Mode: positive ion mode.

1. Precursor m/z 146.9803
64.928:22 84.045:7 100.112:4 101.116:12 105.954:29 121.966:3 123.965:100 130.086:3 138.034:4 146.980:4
Likely inorganic or metal-containing ion. (p = 0.80). Retention 235 s.

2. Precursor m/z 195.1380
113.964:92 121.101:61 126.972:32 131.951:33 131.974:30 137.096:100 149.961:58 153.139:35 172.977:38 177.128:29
Likely formula C12H18O2 ([M+H]+, ion C12H19O2+). Much of the strong signal is not assigned to this ion. Retention 215 s.

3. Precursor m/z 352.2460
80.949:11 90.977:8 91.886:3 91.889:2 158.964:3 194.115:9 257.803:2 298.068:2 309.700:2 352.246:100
Ion formula probably C18H35NNaO4+. This ion alone may not settle the call. Retention 221 s.

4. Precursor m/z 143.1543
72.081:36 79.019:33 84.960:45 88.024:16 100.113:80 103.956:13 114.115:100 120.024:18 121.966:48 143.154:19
Likely formula C8H18N2 ([M+H]+, ion C8H19N2+). (p = 0.73). Retention 218 s.
Fragment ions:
- 72.081 C4H10N+ (C4H9N lost)
- 100.113 C6H14N+ (C2H5N lost)
- 143.154 C8H19N2+ precursor

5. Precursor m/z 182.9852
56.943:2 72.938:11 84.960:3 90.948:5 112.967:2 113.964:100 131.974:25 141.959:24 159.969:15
Likely inorganic or metal-containing ion. (p = 0.80). Retention 230 s.

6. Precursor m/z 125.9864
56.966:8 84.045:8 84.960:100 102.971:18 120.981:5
Reads as calcium adduct ion (CaC3H4NO2+). (p = 0.65). Retention 236 s.

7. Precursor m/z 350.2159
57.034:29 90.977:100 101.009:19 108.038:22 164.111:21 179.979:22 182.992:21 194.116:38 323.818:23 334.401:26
Ion formula probably C20H32NO2S+. A better scan would help confirm this. Retention 229 s.

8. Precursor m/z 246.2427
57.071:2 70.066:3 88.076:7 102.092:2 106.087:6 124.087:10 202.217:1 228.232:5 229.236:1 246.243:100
Ion formula C14H32NO2+; adduct and structure open. Likely class: Fatty Acyls. (p = 1.00). Retention 224 s.
Fragment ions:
- 57.071 C4H9+
- 202.217 C12H28NO+ (C2H4O lost)
- 228.232 C14H30NO+ (H2O lost)
- 246.243 C14H32NO2+ precursor

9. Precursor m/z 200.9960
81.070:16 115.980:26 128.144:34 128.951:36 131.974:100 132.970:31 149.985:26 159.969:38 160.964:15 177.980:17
Likely inorganic or metal-containing ion. (p = 0.80). Retention 239 s.

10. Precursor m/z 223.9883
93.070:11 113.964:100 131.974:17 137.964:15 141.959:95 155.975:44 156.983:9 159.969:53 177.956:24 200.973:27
Likely inorganic or metal-containing ion. (p = 0.80). Retention 225 s.

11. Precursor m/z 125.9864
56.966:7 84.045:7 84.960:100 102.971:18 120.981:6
Reads as calcium adduct ion (CaC3H4NO2+). (p = 0.65). Retention 215 s.

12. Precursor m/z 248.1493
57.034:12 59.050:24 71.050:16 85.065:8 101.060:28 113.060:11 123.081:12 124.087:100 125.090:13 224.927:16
Ion formula probably C12H26NS2+. This spectrum alone may not be enough to confirm it. Much of the strong signal is not assigned to this ion. Retention 218 s.

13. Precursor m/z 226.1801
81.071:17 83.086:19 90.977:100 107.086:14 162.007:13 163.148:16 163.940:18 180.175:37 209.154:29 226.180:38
Ion formula probably C13H24NO2+. (p = 0.88). Retention 229 s.
Fragment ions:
- 81.071 C6H9+
- 83.086 C6H11+
- 107.086 C8H11+
- 163.148 C12H19+ (CH5NO2 lost)
- 180.175 C12H22N+ (CH2O2 lost)
- 209.154 C13H21O2+ (NH3 lost)
- 226.180 C13H24NO2+ precursor

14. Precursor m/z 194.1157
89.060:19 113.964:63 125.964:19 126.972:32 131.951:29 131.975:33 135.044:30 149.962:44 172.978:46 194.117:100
Likely inorganic or metal-containing ion. A better scan would help confirm this. (p = 0.78). Retention 211 s.

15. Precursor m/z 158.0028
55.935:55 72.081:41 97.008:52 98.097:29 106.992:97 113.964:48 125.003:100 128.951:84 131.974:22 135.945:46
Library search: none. Formula: undetermined. Retention 226 s.

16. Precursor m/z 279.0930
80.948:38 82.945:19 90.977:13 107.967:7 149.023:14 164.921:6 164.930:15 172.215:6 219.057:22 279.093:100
Ion formula C18H16OP+; adduct and structure open. A better scan would help confirm this. Much of the strong signal is not assigned to this ion. Retention 229 s.

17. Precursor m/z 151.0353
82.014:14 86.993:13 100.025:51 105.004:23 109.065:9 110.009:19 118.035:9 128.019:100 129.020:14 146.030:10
Reads as magnesium adduct ion (MgC5H7N2O2+). (p = 0.79). Retention 226 s.

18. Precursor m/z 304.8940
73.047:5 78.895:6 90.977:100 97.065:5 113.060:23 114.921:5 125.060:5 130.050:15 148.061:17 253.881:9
Likely inorganic or metal-containing ion. A better scan would help confirm this. (p = 0.78). Retention 213 s.

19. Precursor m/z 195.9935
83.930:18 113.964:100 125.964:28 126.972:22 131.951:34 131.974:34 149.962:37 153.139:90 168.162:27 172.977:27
Likely inorganic or metal-containing ion. (p = 0.80). Retention 241 s.

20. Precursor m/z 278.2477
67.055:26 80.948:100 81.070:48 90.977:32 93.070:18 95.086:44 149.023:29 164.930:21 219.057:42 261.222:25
Ion formula probably C18H32NO+. Much of the strong signal is not assigned to this ion. Retention 245 s.

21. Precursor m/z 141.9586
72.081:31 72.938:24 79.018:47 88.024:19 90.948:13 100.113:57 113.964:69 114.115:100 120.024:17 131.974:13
Reads as iron adduct ion (FeC3H4NO2+). A better scan would help confirm this. (p = 0.95). Retention 227 s.

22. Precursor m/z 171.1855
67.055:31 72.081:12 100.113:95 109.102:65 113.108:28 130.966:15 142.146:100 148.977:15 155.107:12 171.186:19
Likely formula C10H22N2 ([M+H]+, ion C10H23N2+). (p = 0.84). Retention 227 s.
Fragment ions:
- 67.055 C5H7+
- 72.081 C4H10N+ (C6H13N lost)
- 100.113 C6H14N+ (C4H9N lost)
- 113.108 C6H13N2+ (C4H10 lost)
- 171.186 C10H23N2+ precursor

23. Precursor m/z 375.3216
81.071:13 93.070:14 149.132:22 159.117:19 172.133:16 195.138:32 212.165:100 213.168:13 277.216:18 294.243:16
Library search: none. Ranked ion formulas (unconfirmed): C20H43N2O4+ (score 0.35, explains 69%). Retention 210 s.

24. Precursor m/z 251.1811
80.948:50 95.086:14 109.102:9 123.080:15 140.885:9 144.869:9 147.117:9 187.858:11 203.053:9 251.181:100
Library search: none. Formula: undetermined. Retention 244 s.

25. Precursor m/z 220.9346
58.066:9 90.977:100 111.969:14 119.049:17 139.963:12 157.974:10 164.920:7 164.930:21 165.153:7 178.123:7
Likely inorganic or metal-containing ion. (p = 0.80). Retention 214 s.

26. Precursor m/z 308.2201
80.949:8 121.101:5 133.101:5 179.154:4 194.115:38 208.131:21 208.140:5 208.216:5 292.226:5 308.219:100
Ion formula probably C16H31NNaO3+. A better scan would help confirm this. (p = 0.73). Retention 243 s.
Chance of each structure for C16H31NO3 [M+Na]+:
- Gly-C14:0, CCCCCCCCCCCCCC(=O)NCC(=O)O 11%
- none of these 89%
Fragment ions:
- 121.101 C9H13+
- 133.101 C10H13+
- 194.115 C9H17NNaO2+
- 208.131 C10H19NNaO2+
- 308.219 C16H31NNaO3+ precursor

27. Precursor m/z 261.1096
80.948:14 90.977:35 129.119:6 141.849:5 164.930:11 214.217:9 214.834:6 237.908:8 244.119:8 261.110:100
Ion formula C13H18NaO4+; adduct and structure open. This ion alone may not settle the call. Retention 233 s.

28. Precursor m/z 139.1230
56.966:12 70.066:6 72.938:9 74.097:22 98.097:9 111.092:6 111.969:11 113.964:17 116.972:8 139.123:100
Ion formula C8H15N2+; adduct and structure open. A better scan would help confirm this. Retention 232 s.

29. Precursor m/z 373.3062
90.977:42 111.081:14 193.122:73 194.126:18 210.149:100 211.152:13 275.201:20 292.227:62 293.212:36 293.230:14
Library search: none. Ranked ion formulas (unconfirmed): C20H41N2O4+ (score 0.29, explains 59%). Retention 222 s.

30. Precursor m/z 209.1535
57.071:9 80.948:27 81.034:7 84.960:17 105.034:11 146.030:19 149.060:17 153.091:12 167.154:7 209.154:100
Ion formula C13H21O2+; adduct and structure open. A better scan would help confirm this. Retention 224 s.

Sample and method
Acquired on: Q Exactive
Study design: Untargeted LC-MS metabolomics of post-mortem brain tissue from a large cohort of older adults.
Run type: blank
Data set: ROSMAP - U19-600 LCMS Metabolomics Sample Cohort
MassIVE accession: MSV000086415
